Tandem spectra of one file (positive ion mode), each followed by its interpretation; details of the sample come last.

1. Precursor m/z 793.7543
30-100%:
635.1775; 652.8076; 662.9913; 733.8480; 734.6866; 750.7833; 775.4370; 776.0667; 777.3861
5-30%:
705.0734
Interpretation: Tentative composition C53H97N2O2+. Another ion of the same compound would help confirm this. RT 4558 s.

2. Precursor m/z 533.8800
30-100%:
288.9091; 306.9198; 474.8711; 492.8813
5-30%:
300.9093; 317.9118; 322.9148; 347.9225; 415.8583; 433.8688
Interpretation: Reads as inorganic or metal-containing ion. RT 4583 s.

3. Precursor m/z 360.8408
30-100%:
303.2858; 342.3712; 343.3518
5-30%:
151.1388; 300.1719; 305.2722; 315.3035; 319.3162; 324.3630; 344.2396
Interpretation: Reads as inorganic or metal-containing ion. A better scan would help confirm this. RT 4669 s.

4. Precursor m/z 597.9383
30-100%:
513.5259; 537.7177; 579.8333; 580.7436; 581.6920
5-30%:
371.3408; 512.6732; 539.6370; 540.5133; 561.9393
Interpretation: Reads as inorganic or metal-containing ion. RT 4675 s.

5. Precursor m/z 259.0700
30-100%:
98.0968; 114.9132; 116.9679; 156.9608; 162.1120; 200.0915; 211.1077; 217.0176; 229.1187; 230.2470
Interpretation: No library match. No confident formula. RT 4774 s.

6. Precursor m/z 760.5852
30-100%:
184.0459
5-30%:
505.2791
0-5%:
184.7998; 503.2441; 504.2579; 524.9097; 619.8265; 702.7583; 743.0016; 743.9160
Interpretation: Tentative composition C42H83NO8P+. RT 4851 s.

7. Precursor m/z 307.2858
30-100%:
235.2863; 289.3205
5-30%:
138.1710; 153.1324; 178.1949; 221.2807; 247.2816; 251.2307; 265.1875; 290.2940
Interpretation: Composition C18H35N4+; not identified further. A better scan would help confirm this. Some main peaks are unassigned, so the spectrum may be mixed. RT 5039 s.

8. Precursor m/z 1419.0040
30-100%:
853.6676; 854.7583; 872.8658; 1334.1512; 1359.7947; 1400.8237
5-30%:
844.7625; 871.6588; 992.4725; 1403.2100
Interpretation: Tentative composition C77H146NO17P2+. Some main peaks are unassigned, so the spectrum may be mixed. RT 5047 s.

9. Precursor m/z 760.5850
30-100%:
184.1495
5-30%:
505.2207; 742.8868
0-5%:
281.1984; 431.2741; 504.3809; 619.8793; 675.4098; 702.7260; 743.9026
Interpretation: Tentative composition C42H83NO8P+. A better scan would help confirm this. Some main peaks are unassigned, so the spectrum may be mixed. RT 5110 s.

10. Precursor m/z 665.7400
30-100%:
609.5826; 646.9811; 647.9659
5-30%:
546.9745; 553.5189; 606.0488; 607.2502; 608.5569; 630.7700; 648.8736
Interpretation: Reads as inorganic or metal-containing ion. RT 5119 s.

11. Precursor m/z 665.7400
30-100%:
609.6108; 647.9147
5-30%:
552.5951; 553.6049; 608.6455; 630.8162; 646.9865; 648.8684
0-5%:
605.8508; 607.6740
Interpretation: Reads as inorganic or metal-containing ion. RT 5278 s.

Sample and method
Species: Homo sapiens
Mass spectrometer: LTQ Orbitrap Velos
Time: 0 h
Method: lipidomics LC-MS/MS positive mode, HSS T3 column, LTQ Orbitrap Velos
Material: primary human airway epithelial cells
Treatment: mock infection
Title: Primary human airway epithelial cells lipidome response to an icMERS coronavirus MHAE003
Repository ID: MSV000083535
